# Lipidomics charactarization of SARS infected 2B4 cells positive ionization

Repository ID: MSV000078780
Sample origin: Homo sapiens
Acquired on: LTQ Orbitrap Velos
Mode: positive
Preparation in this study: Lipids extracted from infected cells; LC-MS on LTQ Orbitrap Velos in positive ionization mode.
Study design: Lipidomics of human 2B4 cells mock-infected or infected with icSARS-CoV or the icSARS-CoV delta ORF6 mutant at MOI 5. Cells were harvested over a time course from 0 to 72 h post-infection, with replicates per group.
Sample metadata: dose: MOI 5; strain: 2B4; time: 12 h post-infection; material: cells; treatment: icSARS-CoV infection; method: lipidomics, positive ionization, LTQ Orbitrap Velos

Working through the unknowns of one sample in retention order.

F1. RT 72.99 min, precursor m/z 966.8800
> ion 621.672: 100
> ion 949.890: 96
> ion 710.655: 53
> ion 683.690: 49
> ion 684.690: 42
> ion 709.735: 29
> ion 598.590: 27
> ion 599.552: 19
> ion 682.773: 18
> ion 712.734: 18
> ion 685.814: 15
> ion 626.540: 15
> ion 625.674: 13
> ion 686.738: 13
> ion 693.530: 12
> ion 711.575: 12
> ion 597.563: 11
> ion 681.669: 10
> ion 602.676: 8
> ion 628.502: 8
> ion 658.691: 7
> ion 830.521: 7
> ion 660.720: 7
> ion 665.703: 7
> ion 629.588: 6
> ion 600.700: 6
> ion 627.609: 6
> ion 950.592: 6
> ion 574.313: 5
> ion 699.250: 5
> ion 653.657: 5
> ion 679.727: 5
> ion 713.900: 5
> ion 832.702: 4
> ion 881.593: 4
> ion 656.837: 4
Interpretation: Best ion formula, uncertain: C61H117NNaO5+. Another ion of the same compound would help confirm this.

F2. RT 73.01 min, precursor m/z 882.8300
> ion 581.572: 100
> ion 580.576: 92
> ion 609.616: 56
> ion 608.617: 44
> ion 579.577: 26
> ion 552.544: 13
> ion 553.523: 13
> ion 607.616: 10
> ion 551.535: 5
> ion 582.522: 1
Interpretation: Best ion formula, uncertain: C55H110NO6+. The selected precursor is its M+2 isotope peak.

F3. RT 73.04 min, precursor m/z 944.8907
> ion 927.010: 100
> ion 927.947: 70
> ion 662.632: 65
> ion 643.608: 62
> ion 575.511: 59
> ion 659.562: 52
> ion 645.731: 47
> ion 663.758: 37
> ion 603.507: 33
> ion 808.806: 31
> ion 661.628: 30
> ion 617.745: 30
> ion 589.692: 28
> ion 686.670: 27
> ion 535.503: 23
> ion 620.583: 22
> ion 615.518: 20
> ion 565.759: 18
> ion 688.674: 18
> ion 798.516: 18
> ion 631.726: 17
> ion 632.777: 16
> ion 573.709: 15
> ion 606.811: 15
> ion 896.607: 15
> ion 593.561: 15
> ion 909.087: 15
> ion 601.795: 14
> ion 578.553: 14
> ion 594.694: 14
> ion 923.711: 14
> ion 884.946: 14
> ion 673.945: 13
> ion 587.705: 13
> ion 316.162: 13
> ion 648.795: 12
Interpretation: Best ion formula, uncertain: C61H118NO5+. This scan alone may not settle the call.

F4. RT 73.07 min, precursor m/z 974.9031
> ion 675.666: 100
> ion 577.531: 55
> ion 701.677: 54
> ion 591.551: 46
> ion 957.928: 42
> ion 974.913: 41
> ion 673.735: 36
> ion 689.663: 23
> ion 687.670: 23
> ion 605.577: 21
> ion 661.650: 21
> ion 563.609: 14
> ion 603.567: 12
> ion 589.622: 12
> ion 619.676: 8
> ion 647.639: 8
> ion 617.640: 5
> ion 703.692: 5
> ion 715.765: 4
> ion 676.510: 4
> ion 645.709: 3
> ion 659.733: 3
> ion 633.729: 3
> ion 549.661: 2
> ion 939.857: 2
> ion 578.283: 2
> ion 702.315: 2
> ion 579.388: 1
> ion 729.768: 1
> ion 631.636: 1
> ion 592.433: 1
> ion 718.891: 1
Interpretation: Best ion formula, uncertain: C62H120NO6+. This scan alone may not settle the call.

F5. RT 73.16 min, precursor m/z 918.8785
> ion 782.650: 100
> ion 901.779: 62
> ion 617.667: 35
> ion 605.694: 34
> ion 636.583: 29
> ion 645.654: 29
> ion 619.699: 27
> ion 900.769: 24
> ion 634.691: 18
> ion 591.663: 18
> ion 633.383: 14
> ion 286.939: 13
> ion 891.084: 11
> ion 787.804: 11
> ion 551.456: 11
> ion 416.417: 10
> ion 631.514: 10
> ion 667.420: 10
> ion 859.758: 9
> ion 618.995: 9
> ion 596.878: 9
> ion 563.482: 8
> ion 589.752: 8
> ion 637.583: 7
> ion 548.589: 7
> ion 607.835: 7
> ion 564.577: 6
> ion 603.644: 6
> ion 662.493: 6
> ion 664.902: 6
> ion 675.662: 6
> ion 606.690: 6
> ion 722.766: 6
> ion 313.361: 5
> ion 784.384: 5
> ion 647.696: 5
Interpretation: Best ion formula, uncertain: C59H116NO5+. This scan alone may not settle the call.

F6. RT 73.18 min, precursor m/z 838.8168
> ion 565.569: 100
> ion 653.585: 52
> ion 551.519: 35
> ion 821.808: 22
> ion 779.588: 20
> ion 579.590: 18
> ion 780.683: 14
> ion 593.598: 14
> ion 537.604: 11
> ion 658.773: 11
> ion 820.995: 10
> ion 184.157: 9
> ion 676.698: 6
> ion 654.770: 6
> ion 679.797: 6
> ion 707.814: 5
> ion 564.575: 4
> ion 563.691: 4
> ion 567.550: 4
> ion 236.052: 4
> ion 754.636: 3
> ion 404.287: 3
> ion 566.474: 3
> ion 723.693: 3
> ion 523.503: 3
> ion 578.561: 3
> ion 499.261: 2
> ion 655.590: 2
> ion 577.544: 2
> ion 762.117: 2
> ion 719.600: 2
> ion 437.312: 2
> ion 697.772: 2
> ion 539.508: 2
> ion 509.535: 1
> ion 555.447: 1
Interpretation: Best ion formula, uncertain: C53H108NO5+. This scan alone may not settle the call.

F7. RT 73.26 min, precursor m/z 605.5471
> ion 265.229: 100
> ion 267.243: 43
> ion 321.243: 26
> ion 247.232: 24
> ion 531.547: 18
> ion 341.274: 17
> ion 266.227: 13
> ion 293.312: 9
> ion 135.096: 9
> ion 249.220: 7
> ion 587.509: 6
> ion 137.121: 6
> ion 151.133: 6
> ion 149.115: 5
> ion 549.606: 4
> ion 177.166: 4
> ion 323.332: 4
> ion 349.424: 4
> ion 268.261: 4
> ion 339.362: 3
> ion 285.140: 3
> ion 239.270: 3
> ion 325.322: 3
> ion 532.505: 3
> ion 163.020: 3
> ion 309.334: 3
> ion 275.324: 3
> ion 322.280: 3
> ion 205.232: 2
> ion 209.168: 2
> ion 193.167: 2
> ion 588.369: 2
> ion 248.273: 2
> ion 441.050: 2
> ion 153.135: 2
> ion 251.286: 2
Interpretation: Best ion formula, uncertain: C39H73O4+. This scan alone may not settle the call.

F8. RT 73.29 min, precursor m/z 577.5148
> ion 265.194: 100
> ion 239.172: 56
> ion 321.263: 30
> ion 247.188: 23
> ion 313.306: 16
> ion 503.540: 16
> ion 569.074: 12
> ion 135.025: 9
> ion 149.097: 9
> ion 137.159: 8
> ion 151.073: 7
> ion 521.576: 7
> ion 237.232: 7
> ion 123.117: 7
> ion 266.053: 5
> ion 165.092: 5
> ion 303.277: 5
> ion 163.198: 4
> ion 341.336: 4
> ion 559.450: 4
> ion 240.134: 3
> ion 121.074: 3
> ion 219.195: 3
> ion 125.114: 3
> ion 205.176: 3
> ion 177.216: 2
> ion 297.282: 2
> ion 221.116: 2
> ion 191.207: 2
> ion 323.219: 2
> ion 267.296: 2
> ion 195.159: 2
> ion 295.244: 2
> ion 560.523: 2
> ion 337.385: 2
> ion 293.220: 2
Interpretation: Ion formula C37H69O4+; adduct and structure open. This scan alone may not settle the call.

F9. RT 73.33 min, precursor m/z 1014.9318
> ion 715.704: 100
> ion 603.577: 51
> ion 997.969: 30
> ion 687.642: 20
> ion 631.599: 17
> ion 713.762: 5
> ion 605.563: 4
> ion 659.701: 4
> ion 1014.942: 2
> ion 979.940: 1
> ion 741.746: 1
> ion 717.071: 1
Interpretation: Best ion formula, uncertain: C65H124NO6+. This scan alone may not settle the call.

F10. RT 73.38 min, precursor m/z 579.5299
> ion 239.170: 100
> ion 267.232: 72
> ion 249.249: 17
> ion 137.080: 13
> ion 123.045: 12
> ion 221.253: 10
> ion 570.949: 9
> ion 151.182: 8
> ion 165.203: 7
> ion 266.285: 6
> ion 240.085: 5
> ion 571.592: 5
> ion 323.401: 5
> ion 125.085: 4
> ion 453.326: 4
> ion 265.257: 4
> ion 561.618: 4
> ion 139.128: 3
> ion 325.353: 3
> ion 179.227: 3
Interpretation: Ion formula C37H71O4+; adduct and structure open. This scan alone may not settle the call.

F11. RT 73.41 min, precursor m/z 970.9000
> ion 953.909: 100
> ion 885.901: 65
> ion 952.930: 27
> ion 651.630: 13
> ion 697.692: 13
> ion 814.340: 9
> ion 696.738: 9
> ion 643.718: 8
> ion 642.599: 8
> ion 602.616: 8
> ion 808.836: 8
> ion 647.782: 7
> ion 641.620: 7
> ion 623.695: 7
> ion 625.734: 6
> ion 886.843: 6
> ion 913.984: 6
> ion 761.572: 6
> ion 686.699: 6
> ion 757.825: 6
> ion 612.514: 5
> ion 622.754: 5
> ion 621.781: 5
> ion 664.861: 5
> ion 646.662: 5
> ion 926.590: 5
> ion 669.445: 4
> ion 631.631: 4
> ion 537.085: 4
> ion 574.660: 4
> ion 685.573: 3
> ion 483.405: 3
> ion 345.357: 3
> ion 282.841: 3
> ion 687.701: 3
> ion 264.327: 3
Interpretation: Best ion formula, uncertain: C63H118NO5+. The selected precursor is its M+2 isotope peak.

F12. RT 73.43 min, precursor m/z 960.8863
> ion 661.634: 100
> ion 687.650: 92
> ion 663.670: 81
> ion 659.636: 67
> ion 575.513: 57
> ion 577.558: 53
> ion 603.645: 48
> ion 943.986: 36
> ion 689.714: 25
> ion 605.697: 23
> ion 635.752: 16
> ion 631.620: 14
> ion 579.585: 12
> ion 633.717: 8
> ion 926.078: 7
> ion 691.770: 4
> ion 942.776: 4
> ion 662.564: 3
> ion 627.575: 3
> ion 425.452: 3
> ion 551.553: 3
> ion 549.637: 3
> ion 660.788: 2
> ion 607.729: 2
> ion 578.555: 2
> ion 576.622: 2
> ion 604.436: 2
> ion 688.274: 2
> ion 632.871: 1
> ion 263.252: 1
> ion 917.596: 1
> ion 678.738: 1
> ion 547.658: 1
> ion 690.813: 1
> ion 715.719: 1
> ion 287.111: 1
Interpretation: Best ion formula, uncertain: C61H118NO6+.

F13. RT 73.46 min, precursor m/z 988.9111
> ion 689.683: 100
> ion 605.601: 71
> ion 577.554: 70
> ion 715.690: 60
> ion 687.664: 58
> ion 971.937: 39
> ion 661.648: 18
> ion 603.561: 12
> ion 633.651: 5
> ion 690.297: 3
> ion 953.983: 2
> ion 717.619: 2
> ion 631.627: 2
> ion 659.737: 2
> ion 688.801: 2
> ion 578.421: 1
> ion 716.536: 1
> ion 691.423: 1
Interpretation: Best ion formula, uncertain: C63H120NO6+. The selected precursor is its M+2 isotope peak.

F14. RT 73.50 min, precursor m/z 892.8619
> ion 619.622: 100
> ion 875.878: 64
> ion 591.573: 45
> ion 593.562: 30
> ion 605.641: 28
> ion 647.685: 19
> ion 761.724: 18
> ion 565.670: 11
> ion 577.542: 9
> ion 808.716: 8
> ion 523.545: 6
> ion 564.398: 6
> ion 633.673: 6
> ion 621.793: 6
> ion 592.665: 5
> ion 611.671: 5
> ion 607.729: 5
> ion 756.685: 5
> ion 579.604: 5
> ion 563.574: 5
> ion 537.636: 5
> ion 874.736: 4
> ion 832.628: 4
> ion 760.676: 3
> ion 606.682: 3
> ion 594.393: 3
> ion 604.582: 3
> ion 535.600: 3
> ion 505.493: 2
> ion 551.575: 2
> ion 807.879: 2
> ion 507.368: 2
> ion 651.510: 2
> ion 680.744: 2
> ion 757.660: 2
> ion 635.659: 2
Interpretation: Best ion formula, uncertain: C57H114NO5+.

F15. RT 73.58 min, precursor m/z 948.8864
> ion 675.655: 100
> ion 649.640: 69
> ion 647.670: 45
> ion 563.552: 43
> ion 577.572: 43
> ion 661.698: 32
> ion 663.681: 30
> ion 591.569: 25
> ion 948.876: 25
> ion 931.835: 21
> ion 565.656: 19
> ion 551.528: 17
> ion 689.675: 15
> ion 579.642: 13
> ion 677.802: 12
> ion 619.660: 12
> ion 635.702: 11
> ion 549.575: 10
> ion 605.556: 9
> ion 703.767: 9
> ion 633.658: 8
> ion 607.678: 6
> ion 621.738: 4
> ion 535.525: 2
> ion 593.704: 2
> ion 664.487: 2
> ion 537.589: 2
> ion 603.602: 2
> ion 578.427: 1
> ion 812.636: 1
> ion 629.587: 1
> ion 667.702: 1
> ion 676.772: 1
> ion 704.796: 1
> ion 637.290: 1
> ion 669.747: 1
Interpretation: Best ion formula, uncertain: C60H118NO6+.

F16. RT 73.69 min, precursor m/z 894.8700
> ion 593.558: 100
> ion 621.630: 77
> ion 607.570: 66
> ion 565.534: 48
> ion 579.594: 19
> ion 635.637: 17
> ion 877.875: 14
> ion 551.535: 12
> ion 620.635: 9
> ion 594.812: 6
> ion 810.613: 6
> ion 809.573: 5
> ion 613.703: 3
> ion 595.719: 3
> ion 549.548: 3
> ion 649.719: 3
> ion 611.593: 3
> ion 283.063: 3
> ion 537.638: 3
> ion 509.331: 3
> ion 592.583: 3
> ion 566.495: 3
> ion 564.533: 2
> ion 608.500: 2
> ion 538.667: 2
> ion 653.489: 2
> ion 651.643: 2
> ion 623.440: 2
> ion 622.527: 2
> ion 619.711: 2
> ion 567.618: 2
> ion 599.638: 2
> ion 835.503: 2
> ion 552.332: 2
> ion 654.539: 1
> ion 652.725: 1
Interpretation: Best ion formula, uncertain: C57H114NO5+. The selected precursor is its M+2 isotope peak.
